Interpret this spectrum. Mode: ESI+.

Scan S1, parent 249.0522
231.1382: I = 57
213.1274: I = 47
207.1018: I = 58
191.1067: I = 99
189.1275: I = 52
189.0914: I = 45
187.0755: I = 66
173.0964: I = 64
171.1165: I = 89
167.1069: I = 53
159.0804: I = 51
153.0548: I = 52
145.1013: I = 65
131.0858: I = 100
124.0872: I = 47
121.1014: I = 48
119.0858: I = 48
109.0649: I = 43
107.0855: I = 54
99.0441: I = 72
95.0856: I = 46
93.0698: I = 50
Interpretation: C11H14KO4+; most likely C11H14O4 as [M+K]+. No structure assigned. tR 194 s.
Peak formulas, by exact mass: 159.0804: C11H11O+ (H3KO3 lost) | 153.0548: C8H9O3+ (C3H5KO lost) | 131.0858: C10H11+ | 121.1014: C9H13+ | 119.0858: C9H11+ | 109.0649: C7H9O+ | 107.0855: C8H11+ | 99.0441: C5H7O2+ | 95.0856: C7H11+ | 93.0698: C7H9+

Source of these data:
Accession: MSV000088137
